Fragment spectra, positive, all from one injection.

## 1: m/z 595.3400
67.0549,0.17 (C5H7+)
81.0706,0.31 (C6H9+)
83.0493,0.19 (C5H7O+)
83.0862,0.15 (C6H11+)
89.0605,0.31 (C4H9O2+)
93.0709,0.41 (C7H9+)
95.0863,0.41 (C7H11+)
97.0657,0.15 (C6H9O+)
97.1020,0.15 (C7H13+)
99.0451,0.29 (C5H7O2+)
105.0708,0.15 (C8H9+)
107.0865,0.42 (C8H11+)
109.0658,0.28 (C7H9O+)
119.0867,0.15 (C9H11+)
121.1023,0.29 (C9H13+)
125.0976,0.39
127.0764,0.15 (C7H11O2+)
133.1027,0.27 (C10H13+)
135.0817,0.15 (C9H11O+)
145.1026,0.17 (C11H13+)
163.1130,0.16 (C11H15O+)
177.0567,0.38
189.1135,0.15 (C9H17O4+)
209.0807,0.15 (C11H13O4+)
227.1289,0.15 (C12H19O4+)
379.2153,0.39
447.3572,0.28
595.3476,1.00 (precursor)
Result: Tentative composition C30H52NaO10+. This ion alone may not settle the call. Observed at 260 s.

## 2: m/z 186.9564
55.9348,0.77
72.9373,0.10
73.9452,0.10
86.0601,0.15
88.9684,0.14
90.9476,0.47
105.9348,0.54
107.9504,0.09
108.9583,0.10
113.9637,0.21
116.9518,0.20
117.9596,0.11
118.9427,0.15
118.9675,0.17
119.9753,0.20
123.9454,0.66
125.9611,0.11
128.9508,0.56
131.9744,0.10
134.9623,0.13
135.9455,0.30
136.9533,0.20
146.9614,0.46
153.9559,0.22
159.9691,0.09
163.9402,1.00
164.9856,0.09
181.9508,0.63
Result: Likely inorganic or metal-containing ion. Observed at 256 s.

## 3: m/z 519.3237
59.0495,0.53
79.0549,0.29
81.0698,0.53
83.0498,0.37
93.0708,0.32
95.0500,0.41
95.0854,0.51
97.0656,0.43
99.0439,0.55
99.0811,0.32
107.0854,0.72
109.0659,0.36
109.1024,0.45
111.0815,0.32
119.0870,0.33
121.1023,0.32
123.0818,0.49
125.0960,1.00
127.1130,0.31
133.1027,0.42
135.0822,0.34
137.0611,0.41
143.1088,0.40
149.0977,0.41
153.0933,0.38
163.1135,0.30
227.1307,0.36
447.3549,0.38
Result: By mass alone: 127.1130 C8H15O+, 121.1023 C9H13+, 111.0815 C7H11O+, 109.1024 C8H13+, 109.0659 C7H9O+, 93.0708 C7H9+, 79.0549 C6H7+, 59.0495 C3H7O+. Formula: undetermined. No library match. Observed at 256 s.

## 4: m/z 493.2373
59.0500,0.11 (C3H7O+)
71.0500,0.14 (C4H7O+)
81.0706,0.17 (C6H9+)
85.0654,0.11 (C5H9O+)
93.0707,0.17 (C7H9+)
95.0499,0.13 (C6H7O+)
95.0863,0.17 (C7H11+)
97.1021,0.10 (C7H13+)
99.0439,0.19 (C5H7O2+)
107.0867,0.21 (C8H11+)
109.0659,0.14 (C7H9O+)
109.1025,0.12 (C8H13+)
111.0814,0.10 (C7H11O+)
121.1025,0.13 (C9H13+)
123.0821,0.20
125.0962,0.38
127.0768,0.10 (C7H11O2+)
127.1133,0.13
135.0819,0.17 (C9H11O+)
145.1031,0.10
163.1137,0.15
167.0703,0.26 (C9H11O3+)
167.1085,0.11
189.1145,0.12
249.1093,1.00 (C12H18NaO4+)
250.1121,0.19
305.1350,0.33 (C15H22NaO5+)
447.3509,0.11
Result: Likely formula C24H38O9 ([M+Na]+, ion C24H38NaO9+). Observed at 257 s.

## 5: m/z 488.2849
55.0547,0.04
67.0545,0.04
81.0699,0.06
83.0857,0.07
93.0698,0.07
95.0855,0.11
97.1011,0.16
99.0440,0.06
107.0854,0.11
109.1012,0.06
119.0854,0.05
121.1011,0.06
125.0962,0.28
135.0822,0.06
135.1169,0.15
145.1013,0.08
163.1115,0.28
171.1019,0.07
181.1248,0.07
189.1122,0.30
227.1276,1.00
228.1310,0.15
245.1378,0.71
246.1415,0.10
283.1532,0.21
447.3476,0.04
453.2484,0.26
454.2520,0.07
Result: Losses from the precursor: H2O + NH3 to 453.2484. By mass alone: 145.1013 C11H13+, 135.1169 C10H15+, 121.1011 C9H13+, 119.0854 C9H11+, 109.1012 C8H13+, 97.1011 C7H13+, 95.0855 C7H11+, 83.0857 C6H11+, 81.0699 C6H9+. Ranked ion formulas (unconfirmed): C24H42NO9+ (score 0.38, explains 92%). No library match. Observed at 256 s.

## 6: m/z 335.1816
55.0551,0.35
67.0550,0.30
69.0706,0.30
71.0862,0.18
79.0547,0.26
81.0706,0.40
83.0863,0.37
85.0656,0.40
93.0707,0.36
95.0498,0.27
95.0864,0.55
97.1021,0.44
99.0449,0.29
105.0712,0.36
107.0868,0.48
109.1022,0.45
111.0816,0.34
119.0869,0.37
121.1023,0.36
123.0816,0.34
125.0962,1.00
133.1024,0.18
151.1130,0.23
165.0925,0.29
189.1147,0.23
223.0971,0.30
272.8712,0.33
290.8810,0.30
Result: By mass alone: 151.1130 C10H15O+, 121.1023 C9H13+, 111.0816 C7H11O+, 109.1022 C8H13+, 107.0868 C8H11+, 97.1021 C7H13+, 95.0864 C7H11+, 93.0707 C7H9+, 83.0863 C6H11+, 81.0706 C6H9+, 79.0547 C6H7+, 71.0862 C5H11+, 69.0706 C5H9+, 67.0550 C5H7+, 55.0551 C4H7+. Ranked ion formulas (unconfirmed): C14H27N2O7+ (score 0.13, explains 91%). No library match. Observed at 258 s.

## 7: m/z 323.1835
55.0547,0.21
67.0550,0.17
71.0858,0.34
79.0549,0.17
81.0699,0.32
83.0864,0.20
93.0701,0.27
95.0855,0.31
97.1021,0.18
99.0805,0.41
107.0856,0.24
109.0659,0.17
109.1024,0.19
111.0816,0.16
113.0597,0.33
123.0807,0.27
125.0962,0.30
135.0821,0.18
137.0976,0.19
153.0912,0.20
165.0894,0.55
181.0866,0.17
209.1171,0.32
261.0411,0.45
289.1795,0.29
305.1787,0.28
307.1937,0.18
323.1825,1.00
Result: By mass alone: 111.0816 C7H11O+, 109.1024 C8H13+, 109.0659 C7H9O+, 107.0856 C8H11+, 97.1021 C7H13+, 95.0855 C7H11+, 93.0701 C7H9+, 83.0864 C6H11+, 81.0699 C6H9+, 79.0549 C6H7+, 71.0858 C5H11+, 67.0550 C5H7+, 55.0547 C4H7+. Formula: undetermined. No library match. Observed at 260 s.

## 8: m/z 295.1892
67.0545,0.18 (C5H7+)
69.0702,0.14 (C5H9+)
71.0494,0.12 (C4H7O+)
71.0858,0.18 (C5H11+)
81.0700,0.23 (C6H9+)
83.0856,0.12 (C6H11+)
93.0698,0.17 (C7H9+)
95.0854,0.33 (C7H11+)
99.0804,0.19 (C6H11O+)
107.0855,0.19 (C8H11+)
109.1011,0.17 (C8H13+)
121.1012,0.26 (C9H13+)
123.0805,0.12
125.0597,0.29 (C7H9O2+)
125.0962,0.15
127.1118,0.26 (C8H15O+)
135.1170,0.18 (C10H15+)
151.1118,0.17 (C10H15O+)
155.1068,0.13 (C9H15O2+)
163.1117,0.20 (C11H15O+)
181.1228,0.11 (C11H17O2+)
191.1068,0.19 (C12H15O2+)
209.1172,1.00 (C12H17O3+ loss of C5H10O)
210.1206,0.14
254.9486,0.16
277.1840,0.12
277.2200,0.25
279.1951,0.12
Result: Likely formula C17H26O4 ([M+H]+, ion C17H27O4+). Observed at 257 s.

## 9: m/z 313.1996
55.0547,0.26 (C4H7+)
67.0545,0.18 (C5H7+)
69.0702,0.16 (C5H9+)
71.0857,0.16 (C5H11+)
79.0544,0.13 (C6H7+)
81.0700,0.23 (C6H9+)
83.0856,0.28 (C6H11+)
84.9598,0.19
93.0699,0.16 (C7H9+)
95.0854,0.28 (C7H11+)
97.1012,0.70 (C7H13+)
99.0804,0.20 (C6H11O+)
107.0856,0.32 (C8H11+)
109.1012,0.13 (C8H13+)
121.1013,0.13 (C9H13+)
123.0803,0.11
125.0962,1.00
135.0804,0.11 (C9H11O+)
153.0910,0.18 (C9H13O2+)
171.1016,0.11 (C9H15O3+)
189.1123,0.69 (C9H17O4+)
192.9109,0.23
220.9054,0.13
248.9002,0.46
266.9100,0.27
268.0970,0.18
279.1950,0.42
286.1070,0.11
Result: Tentative composition C17H29O5+. Observed at 258 s.

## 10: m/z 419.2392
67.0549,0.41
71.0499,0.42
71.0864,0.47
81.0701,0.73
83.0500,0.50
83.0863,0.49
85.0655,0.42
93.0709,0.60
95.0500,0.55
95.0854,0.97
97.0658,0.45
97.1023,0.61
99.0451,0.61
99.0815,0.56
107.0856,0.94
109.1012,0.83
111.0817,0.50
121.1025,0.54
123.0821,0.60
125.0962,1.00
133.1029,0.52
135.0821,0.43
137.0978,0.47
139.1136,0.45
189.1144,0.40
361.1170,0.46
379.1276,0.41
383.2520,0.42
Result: By mass alone: 121.1025 C9H13+, 111.0817 C7H11O+, 109.1012 C8H13+, 107.0856 C8H11+, 99.0815 C6H11O+, 99.0451 C5H7O2+, 97.1023 C7H13+, 97.0658 C6H9O+, 93.0709 C7H9+, 83.0863 C6H11+, 81.0701 C6H9+, 71.0864 C5H11+, 67.0549 C5H7+. Formula: undetermined. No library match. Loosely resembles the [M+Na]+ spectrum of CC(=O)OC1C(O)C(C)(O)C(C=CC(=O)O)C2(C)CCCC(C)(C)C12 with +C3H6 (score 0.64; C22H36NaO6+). Observed at 258 s.

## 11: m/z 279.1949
55.9349,0.32
67.0544,0.38 (C5H7+)
69.0701,0.26 (C5H9+)
71.0858,0.38 (C5H11+)
79.0550,0.24 (C6H7+)
81.0699,0.58 (C6H9+)
93.0707,0.24 (C7H9+)
95.0501,0.29 (C6H7O+)
95.0855,0.64 (C7H11+)
99.0804,0.30 (C6H11O+)
107.0493,0.34 (C7H7O+)
107.0856,0.32 (C8H11+)
109.0661,0.29 (C7H9O+)
109.1012,0.36 (C8H13+)
124.0872,0.27
125.0976,0.26
135.0823,0.24
149.0233,0.87
151.1116,0.70 (C10H15O+)
153.0932,0.25
163.1115,0.37 (C11H15O+)
204.0440,0.54
213.9229,0.80
214.9231,0.95
215.9241,0.58
232.9333,0.28
261.1861,0.39 (C17H25O2+ loss of H2O)
279.1948,1.00 (precursor)
Result: The ion is C17H27O3+. Observed at 258 s.

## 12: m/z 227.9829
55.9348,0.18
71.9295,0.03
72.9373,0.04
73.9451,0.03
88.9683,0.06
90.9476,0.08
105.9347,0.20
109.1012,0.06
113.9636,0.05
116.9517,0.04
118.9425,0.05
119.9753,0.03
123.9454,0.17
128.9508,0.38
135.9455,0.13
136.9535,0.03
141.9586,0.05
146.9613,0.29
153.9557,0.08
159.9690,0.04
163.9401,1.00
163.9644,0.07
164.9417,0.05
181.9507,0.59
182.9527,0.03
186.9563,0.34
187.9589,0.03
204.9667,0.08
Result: Likely inorganic or metal-containing ion. Observed at 257 s.

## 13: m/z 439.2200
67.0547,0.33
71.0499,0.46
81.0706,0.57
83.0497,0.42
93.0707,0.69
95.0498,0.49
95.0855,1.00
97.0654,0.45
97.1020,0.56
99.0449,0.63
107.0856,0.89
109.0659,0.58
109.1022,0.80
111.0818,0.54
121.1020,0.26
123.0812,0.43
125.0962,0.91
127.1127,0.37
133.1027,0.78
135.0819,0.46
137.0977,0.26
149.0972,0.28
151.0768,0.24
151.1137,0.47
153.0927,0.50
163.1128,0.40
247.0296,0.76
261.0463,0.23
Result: By mass alone: 121.1020 C9H13+, 111.0818 C7H11O+, 109.1022 C8H13+, 109.0659 C7H9O+, 107.0856 C8H11+, 97.1020 C7H13+, 95.0855 C7H11+, 93.0707 C7H9+, 81.0706 C6H9+, 67.0547 C5H7+. Ranked ion formulas (unconfirmed): C19H35O11+ (score 0.19, explains 91%). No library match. Observed at 256 s.

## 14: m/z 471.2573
67.0545,0.05 (C5H7+)
79.0544,0.06 (C6H7+)
81.0700,0.09 (C6H9+)
83.0856,0.07 (C6H11+)
93.0698,0.09 (C7H9+)
95.0854,0.14 (C7H11+)
97.1011,0.15 (C7H13+)
99.0440,0.06 (C5H7O2+)
107.0854,0.15 (C8H11+)
109.1012,0.07 (C8H13+)
121.1013,0.08 (C9H13+)
125.0963,0.25
133.1029,0.04
135.0807,0.07 (C9H11O+)
135.1169,0.17 (C10H15+)
137.1325,0.10 (C10H17+)
145.1013,0.10 (C11H13+)
163.1117,0.31 (C11H15O+)
181.1249,0.06
183.1016,0.04 (C10H15O3+)
189.1123,0.19 (C9H17O4+)
209.1171,0.05 (C12H17O3+)
227.1276,1.00 (C12H19O4+)
228.1309,0.18
245.1376,0.23 (C12H21O5+)
283.1530,0.07 (C15H23O5+)
447.3477,0.05
453.2480,0.15 (C24H37O8+ loss of H2O)
Result: Likely formula C24H38O9 ([M+H]+, ion C24H39O9+). Observed at 261 s.

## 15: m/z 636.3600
67.0550,0.14 (C5H7+)
81.0708,0.22 (C6H9+)
83.0865,0.21 (C6H11+)
93.0709,0.14 (C7H9+)
95.0499,0.07 (C6H7O+)
95.0856,0.27 (C7H11+)
97.1012,0.44 (C7H13+)
107.0866,0.21 (C8H11+)
109.0655,0.07 (C7H9O+)
109.1026,0.16 (C8H13+)
119.0866,0.08 (C9H11+)
121.1023,0.08 (C9H13+)
123.0808,0.37
125.0978,0.77
126.1004,0.08
131.0868,0.08 (C10H11+)
135.0820,0.16 (C9H11O+)
143.1080,0.08 (C8H15O2+)
149.0980,0.07
151.0772,0.28
153.0930,0.14
187.0977,0.09 (C9H15O4+)
189.1121,0.55 (C9H17O4+)
227.1280,1.00 (C12H19O4+)
228.1335,0.15
245.1376,0.38 (C12H21O5+)
413.2267,0.21
415.2401,0.21
Result: Tentative composition C30H54NO13+. Observed at 260 s.

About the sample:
Organism: Homo sapiens
MS platform: Q Exactive
Preparation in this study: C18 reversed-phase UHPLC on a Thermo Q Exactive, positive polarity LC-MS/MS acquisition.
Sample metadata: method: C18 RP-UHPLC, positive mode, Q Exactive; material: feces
Dataset: ONR HumanStudy
Keywords: Sleep
